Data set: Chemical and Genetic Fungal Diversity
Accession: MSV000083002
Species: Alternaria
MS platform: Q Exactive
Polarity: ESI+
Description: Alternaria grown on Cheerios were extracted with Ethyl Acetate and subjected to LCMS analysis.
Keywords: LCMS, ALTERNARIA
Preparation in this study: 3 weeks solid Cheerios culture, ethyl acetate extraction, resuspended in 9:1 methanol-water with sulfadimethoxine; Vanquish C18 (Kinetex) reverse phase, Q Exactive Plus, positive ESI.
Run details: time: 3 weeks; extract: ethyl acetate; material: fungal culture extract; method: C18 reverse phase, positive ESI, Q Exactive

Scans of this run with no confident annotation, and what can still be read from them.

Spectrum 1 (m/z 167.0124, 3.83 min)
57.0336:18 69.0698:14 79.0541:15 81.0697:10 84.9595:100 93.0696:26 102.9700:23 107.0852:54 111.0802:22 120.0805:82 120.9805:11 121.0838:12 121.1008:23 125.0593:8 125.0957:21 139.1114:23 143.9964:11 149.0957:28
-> Likely inorganic or metal-containing ion. This scan alone may not settle the call. Confidence 0.78.

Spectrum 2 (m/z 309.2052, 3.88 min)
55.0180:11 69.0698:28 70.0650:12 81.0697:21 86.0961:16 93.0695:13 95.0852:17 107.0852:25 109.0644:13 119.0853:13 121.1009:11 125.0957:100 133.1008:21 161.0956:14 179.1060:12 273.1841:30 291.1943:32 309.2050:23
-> Losses from the precursor: H2O to 291.1943, 2 H2O to 273.1841. Low-mass fragments fit 133.1008 C10H13+, 125.0957 C8H13O+, 119.0853 C9H11+, 109.0644 C7H9O+, 107.0852 C8H11+, 95.0852 C7H11+, 93.0695 C7H9+, 86.0961 C5H12N+, 81.0697 C6H9+, 70.0650 C4H8N+, 69.0698 C5H9+, 55.0180 C3H3O+.

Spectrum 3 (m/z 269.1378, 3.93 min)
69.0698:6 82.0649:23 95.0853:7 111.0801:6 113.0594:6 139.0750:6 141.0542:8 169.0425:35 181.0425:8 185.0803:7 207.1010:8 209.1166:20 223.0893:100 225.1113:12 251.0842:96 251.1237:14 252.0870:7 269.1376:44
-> Likely formula C14H20O5 ([M+H]+, ion C14H21O5+). Much of the strong signal is not assigned to this ion.

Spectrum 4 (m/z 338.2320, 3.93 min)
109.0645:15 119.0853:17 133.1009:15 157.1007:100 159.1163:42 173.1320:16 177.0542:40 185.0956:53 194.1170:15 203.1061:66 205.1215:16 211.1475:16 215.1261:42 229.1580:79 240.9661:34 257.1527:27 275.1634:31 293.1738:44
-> Best ion formula, uncertain: C19H32NO4+. This scan alone may not settle the call. Confidence 0.87.
Fragment ions: m/z 293.1738 C17H25O4+ (loss of C2H7N); m/z 275.1634 C17H23O3+ (loss of C2H9NO); m/z 257.1527 C17H21O2+ (loss of C2H11NO2); m/z 229.1580 C16H21O+; m/z 211.1475 C16H19+; m/z 205.1215 C13H17O2+; m/z 194.1170 C11H16NO2+; m/z 185.0956 C13H13O+; m/z 177.0542 C10H9O3+; m/z 173.1320 C13H17+; m/z 159.1163 C12H15+; m/z 157.1007 C12H13+; m/z 133.1009 C10H13+; m/z 119.0853 C9H11+; m/z 109.0645 C7H9O+

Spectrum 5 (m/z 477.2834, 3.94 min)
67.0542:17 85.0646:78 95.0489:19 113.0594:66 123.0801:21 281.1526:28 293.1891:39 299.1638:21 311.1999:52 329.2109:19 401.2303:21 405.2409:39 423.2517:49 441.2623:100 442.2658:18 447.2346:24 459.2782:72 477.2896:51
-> Likely formula C27H40O7 ([M+H]+, ion C27H41O7+). Confidence 0.79.
Fragment ions: m/z 441.2623 C27H37O5+ (loss of 2 H2O); m/z 423.2517 C27H35O4+ (loss of 3 H2O); m/z 405.2409 C27H33O3+ (loss of H8O4); m/z 401.2303 C24H33O5+ (loss of C3H8O2); m/z 329.2109 C21H29O3+; m/z 311.1999 C21H27O2+; m/z 299.1638 C19H23O3+; m/z 123.0801 C8H11O+; m/z 113.0594 C6H9O2+; m/z 95.0489 C6H7O+; m/z 85.0646 C5H9O+; m/z 67.0542 C5H7+

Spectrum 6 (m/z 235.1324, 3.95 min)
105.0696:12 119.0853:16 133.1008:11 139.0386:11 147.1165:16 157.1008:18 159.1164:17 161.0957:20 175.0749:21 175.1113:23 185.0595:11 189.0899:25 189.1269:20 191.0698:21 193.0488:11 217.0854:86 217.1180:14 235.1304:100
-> Losses from the precursor: CH2O2 to 189.1269, C2H6O to 189.0899, C2H4O2 to 175.1113. Low-mass fragments fit 159.1164 C12H15+, 157.1008 C12H13+, 147.1165 C11H15+, 139.0386 C7H7O3+, 133.1008 C10H13+, 119.0853 C9H11+, 105.0696 C8H9+.

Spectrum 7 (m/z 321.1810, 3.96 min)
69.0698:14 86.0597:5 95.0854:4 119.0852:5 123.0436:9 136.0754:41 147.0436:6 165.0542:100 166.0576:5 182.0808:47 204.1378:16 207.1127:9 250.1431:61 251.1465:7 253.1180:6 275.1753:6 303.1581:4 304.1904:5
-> Likely formula C17H24N2O4 ([M+H]+, ion C17H25N2O4+). Confidence 0.78.
Ranked candidates for C17H24N2O4 [M+H]+: CC(C)=CCOc1ccc(CC(NC(=O)C(C)N)C(=O)O)cc1 (in silico) (0.15); not listed (0.85)
Fragment ions: m/z 275.1753 C16H23N2O2+ (loss of CH2O2); m/z 253.1180 C12H17N2O4+ (loss of C5H8); m/z 250.1431 C14H20NO3+ (loss of C3H5NO); m/z 207.1127 C11H15N2O2+; m/z 204.1378 C13H18NO+; m/z 182.0808 C9H12NO3+; m/z 165.0542 C9H9O3+; m/z 147.0436 C9H7O2+; m/z 136.0754 C8H10NO+; m/z 123.0436 C7H7O2+; m/z 119.0852 C9H11+; m/z 95.0854 C7H11+; m/z 86.0597 C4H8NO+; m/z 69.0698 C5H9+

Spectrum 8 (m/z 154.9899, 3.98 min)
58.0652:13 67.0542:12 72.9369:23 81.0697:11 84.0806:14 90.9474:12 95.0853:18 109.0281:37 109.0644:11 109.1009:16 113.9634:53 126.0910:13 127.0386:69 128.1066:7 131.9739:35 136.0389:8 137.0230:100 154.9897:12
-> Likely iron adduct ion: FeC4H7N2O+. Confidence 0.93.

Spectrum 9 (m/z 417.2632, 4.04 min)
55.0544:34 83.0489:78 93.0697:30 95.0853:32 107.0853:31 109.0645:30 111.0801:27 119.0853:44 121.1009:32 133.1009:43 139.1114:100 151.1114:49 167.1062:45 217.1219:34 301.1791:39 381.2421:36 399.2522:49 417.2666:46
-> Best ion formula, uncertain: C25H37O5+. Confidence 0.81.
Fragment ions: m/z 417.2666 C25H37O5+ (precursor); m/z 399.2522 C25H35O4+ (loss of H2O); m/z 381.2421 C25H33O3+ (loss of 2 H2O); m/z 301.1791 C19H25O3+; m/z 217.1219 C14H17O2+; m/z 167.1062 C10H15O2+; m/z 151.1114 C10H15O+; m/z 139.1114 C9H15O+; m/z 133.1009 C10H13+; m/z 119.0853 C9H11+; m/z 111.0801 C7H11O+; m/z 109.0645 C7H9O+; m/z 107.0853 C8H11+; m/z 95.0853 C7H11+; m/z 93.0697 C7H9+; m/z 83.0489 C5H7O+; m/z 55.0544 C4H7+

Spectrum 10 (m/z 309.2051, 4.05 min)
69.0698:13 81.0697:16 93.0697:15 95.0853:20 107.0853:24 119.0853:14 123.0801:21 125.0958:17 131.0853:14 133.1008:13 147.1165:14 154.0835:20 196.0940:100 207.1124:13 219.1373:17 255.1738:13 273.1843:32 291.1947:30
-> Ion formula C18H29O4+; adduct and structure open. Confidence 1.00.
Fragment ions: m/z 291.1947 C18H27O3+ (loss of H2O); m/z 273.1843 C18H25O2+ (loss of 2 H2O); m/z 255.1738 C18H23O+ (loss of 3 H2O); m/z 219.1373 C14H19O2+ (loss of C4H10O2); m/z 147.1165 C11H15+; m/z 133.1008 C10H13+; m/z 131.0853 C10H11+; m/z 125.0958 C8H13O+; m/z 123.0801 C8H11O+; m/z 119.0853 C9H11+; m/z 107.0853 C8H11+; m/z 95.0853 C7H11+; m/z 93.0697 C7H9+; m/z 81.0697 C6H9+; m/z 69.0698 C5H9+

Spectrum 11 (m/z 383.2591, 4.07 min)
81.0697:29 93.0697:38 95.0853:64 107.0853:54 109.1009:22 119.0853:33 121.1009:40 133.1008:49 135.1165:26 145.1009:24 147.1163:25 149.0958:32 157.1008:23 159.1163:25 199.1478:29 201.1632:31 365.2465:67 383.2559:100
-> Low-mass fragments fit 159.1163 C12H15+, 157.1008 C12H13+, 149.0958 C10H13O+, 147.1163 C11H15+, 145.1009 C11H13+, 135.1165 C10H15+, 133.1008 C10H13+, 119.0853 C9H11+, 109.1009 C8H13+, 107.0853 C8H11+, 95.0853 C7H11+, 93.0697 C7H9+, 81.0697 C6H9+.

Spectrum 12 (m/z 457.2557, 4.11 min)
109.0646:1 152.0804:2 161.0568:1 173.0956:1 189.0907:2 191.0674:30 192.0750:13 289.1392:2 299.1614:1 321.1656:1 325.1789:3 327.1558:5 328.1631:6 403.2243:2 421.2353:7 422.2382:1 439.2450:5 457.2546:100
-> Likely formula C25H38O6 ([M+Na]+, ion C25H38NaO6+). This scan alone may not settle the call. Confidence 0.85.
Fragment ions: m/z 457.2546 C25H38NaO6+ (precursor); m/z 439.2450 C25H36NaO5+ (loss of H2O); m/z 328.1631 C18H25NaO4+•; m/z 327.1558 C18H24NaO4+; m/z 321.1656 C16H26NaO5+; m/z 299.1614 C17H24NaO3+; m/z 289.1392 C15H22NaO4+; m/z 191.0674 C9H12NaO3+; m/z 189.0907 C12H13O2+; m/z 161.0568 C8H10NaO2+

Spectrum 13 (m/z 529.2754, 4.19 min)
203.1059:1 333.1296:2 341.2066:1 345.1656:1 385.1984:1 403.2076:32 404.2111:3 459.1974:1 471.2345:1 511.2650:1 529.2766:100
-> Likely formula C28H42O8 ([M+Na]+, ion C28H42NaO8+). Confidence 0.72.
Fragment ions: m/z 529.2766 C28H42NaO8+ (precursor); m/z 471.2345 C25H36NaO7+ (loss of C3H6O); m/z 403.2076 C21H32NaO6+; m/z 345.1656 C18H26NaO5+; m/z 333.1296 C16H22NaO6+

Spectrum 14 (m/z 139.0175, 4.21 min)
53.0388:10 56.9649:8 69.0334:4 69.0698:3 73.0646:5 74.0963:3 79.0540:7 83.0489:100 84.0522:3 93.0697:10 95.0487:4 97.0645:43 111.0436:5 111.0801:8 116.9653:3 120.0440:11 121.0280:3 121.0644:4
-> Likely calcium adduct ion: CaC4H7N2O+. This scan alone may not settle the call. Confidence 0.77.

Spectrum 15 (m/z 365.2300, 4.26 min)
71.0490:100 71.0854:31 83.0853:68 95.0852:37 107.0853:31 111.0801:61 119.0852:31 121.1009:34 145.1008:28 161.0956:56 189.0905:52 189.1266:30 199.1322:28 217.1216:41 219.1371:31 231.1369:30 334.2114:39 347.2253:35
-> Likely formula C21H32O5 ([M+H]+, ion C21H33O5+). Confidence 0.80.
Fragment ions: m/z 231.1369 C15H19O2+; m/z 219.1371 C14H19O2+; m/z 217.1216 C14H17O2+; m/z 199.1322 C11H19O3+; m/z 189.1266 C13H17O+; m/z 189.0905 C12H13O2+; m/z 161.0956 C11H13O+; m/z 145.1008 C11H13+; m/z 119.0852 C9H11+; m/z 111.0801 C7H11O+; m/z 107.0853 C8H11+; m/z 95.0852 C7H11+; m/z 83.0853 C6H11+; m/z 71.0854 C5H11+; m/z 71.0490 C4H7O+

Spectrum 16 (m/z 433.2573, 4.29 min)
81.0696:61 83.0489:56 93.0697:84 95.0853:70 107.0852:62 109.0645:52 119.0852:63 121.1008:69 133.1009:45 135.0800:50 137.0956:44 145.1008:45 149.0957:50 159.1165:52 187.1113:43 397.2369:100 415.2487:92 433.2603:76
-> Losses from the precursor: 2 H2O to 397.2369. Low-mass fragments fit 159.1165 C12H15+, 149.0957 C10H13O+, 145.1008 C11H13+, 137.0956 C9H13O+, 135.0800 C9H11O+, 133.1009 C10H13+, 119.0852 C9H11+, 109.0645 C7H9O+, 107.0852 C8H11+, 95.0853 C7H11+, 93.0697 C7H9+, 83.0489 C5H7O+, 81.0696 C6H9+.

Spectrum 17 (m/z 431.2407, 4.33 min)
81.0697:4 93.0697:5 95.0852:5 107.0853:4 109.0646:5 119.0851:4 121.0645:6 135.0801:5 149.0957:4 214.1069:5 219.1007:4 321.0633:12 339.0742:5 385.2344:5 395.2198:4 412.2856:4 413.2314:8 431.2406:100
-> Ion formula C25H35O6+; adduct and structure open. Confidence 0.97.
Fragment ions: m/z 431.2406 C25H35O6+ (precursor); m/z 413.2314 C25H33O5+ (loss of H2O); m/z 395.2198 C25H31O4+ (loss of 2 H2O); m/z 219.1007 C13H15O3+; m/z 149.0957 C10H13O+; m/z 135.0801 C9H11O+; m/z 121.0645 C8H9O+; m/z 119.0851 C9H11+; m/z 109.0646 C7H9O+; m/z 107.0853 C8H11+; m/z 95.0852 C7H11+; m/z 93.0697 C7H9+; m/z 81.0697 C6H9+

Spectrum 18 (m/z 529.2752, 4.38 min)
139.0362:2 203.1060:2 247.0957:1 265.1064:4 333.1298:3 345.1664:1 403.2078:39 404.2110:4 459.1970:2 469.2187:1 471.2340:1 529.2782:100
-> Likely formula C28H42O8 ([M+Na]+, ion C28H42NaO8+). Confidence 0.70.
Fragment ions: m/z 529.2782 C28H42NaO8+ (precursor); m/z 403.2078 C21H32NaO6+; m/z 333.1298 C16H22NaO6+; m/z 265.1064 C14H17O5+; m/z 203.1060 C13H15O2+; m/z 139.0362 C5H8NaO3+

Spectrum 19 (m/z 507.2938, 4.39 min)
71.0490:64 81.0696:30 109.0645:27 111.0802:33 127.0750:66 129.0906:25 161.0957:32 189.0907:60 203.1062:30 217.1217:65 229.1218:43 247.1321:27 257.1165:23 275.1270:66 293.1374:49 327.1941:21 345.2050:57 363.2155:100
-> Best ion formula, uncertain: C28H43O8+. Confidence 0.81.
Fragment ions: m/z 363.2155 C21H31O5+; m/z 345.2050 C21H29O4+; m/z 327.1941 C21H27O3+; m/z 293.1374 C16H21O5+; m/z 275.1270 C16H19O4+; m/z 257.1165 C16H17O3+; m/z 247.1321 C15H19O3+; m/z 229.1218 C15H17O2+; m/z 217.1217 C14H17O2+; m/z 203.1062 C13H15O2+; m/z 189.0907 C12H13O2+; m/z 161.0957 C11H13O+; m/z 129.0906 C7H13O2+; m/z 127.0750 C7H11O2+; m/z 111.0802 C7H11O+; m/z 109.0645 C7H9O+; m/z 81.0696 C6H9+; m/z 71.0490 C4H7O+

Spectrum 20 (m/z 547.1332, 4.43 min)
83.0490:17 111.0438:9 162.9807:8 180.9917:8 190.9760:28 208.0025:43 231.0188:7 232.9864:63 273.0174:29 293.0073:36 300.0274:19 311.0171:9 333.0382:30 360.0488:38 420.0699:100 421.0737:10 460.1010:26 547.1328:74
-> Low-mass fragments fit 111.0438 C6H7O2+, 83.0490 C5H7O+.

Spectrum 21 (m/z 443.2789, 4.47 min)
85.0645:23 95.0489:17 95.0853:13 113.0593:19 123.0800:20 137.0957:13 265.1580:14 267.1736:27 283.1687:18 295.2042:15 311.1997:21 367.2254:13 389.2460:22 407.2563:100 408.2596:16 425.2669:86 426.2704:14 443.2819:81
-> Candidate ion formulas, none certain: C27H39O5+, score 0.87. Under C27H39O5+: fragment formulas: 425.2669 C27H37O4+, 407.2563 C27H35O3+, 389.2460 C27H33O2+, 367.2254 C24H31O3+, 311.1997 C21H27O2+, 295.2042 C21H27O+, 283.1687 C19H23O2+, 267.1736 C19H23O+, 265.1580 C19H21O+, 137.0957 C9H13O+, 123.0800 C8H11O+, 113.0593 C6H9O2+, 95.0853 C7H11+, 95.0489 C6H7O+, 85.0645 C5H9O+. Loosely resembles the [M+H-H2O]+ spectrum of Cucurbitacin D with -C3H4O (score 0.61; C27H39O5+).

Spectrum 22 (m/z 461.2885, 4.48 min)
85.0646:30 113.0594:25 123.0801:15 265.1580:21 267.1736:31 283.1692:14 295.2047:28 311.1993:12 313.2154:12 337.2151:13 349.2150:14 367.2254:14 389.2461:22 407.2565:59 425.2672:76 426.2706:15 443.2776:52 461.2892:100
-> Likely formula C27H40O6 ([M+H]+, ion C27H41O6+). Confidence 0.82.
Fragment ions: m/z 461.2892 C27H41O6+ (precursor); m/z 443.2776 C27H39O5+ (loss of H2O); m/z 425.2672 C27H37O4+ (loss of 2 H2O); m/z 407.2565 C27H35O3+ (loss of 3 H2O); m/z 389.2461 C27H33O2+ (loss of H8O4); m/z 367.2254 C24H31O3+ (loss of C3H10O3); m/z 349.2150 C24H29O2+; m/z 313.2154 C21H29O2+; m/z 311.1993 C21H27O2+; m/z 295.2047 C21H27O+; m/z 283.1692 C19H23O2+; m/z 267.1736 C19H23O+; m/z 123.0801 C8H11O+; m/z 113.0594 C6H9O2+; m/z 85.0646 C5H9O+

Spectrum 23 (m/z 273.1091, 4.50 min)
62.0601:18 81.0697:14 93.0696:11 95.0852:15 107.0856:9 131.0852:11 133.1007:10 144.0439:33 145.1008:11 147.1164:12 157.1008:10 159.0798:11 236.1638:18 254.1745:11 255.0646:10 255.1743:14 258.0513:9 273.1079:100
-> Ion formula C14H18NaO4+; adduct and structure open. Another ion of the same compound would help confirm this. Confidence 0.92.
Fragment ions: m/z 273.1079 C14H18NaO4+ (precursor); m/z 159.0798 C11H11O+; m/z 157.1008 C12H13+; m/z 147.1164 C11H15+; m/z 145.1008 C11H13+; m/z 133.1007 C10H13+; m/z 131.0852 C10H11+; m/z 107.0856 C8H11+; m/z 95.0852 C7H11+; m/z 93.0696 C7H9+; m/z 81.0697 C6H9+

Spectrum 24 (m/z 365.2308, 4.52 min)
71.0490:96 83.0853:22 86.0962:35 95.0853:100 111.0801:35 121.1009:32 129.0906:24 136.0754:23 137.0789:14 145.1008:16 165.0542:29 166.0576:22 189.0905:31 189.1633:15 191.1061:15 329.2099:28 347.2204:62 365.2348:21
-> Losses from the precursor: H2O to 347.2204, 2 H2O to 329.2099. Low-mass fragments fit 145.1008 C11H13+, 136.0754 C8H10NO+, 129.0906 C7H13O2+, 111.0801 C7H11O+, 95.0853 C7H11+, 86.0962 C5H12N+, 83.0853 C6H11+, 71.0490 C4H7O+.

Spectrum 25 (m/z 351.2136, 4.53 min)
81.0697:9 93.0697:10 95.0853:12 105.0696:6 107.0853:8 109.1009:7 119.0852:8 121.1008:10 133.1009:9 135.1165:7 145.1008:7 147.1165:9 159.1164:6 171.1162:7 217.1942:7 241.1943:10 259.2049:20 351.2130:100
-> Likely formula C18H32O5 ([M+Na]+, ion C18H32NaO5+). Confidence 0.85.
Fragment ions: m/z 351.2130 C18H32NaO5+ (precursor); m/z 259.2049 C18H27O+ (loss of H5NaO4); m/z 217.1942 C16H25+; m/z 171.1162 C13H15+; m/z 159.1164 C12H15+; m/z 147.1165 C11H15+; m/z 145.1008 C11H13+; m/z 135.1165 C10H15+; m/z 133.1009 C10H13+; m/z 119.0852 C9H11+; m/z 109.1009 C8H13+; m/z 107.0853 C8H11+; m/z 105.0696 C8H9+; m/z 95.0853 C7H11+; m/z 93.0697 C7H9+; m/z 81.0697 C6H9+
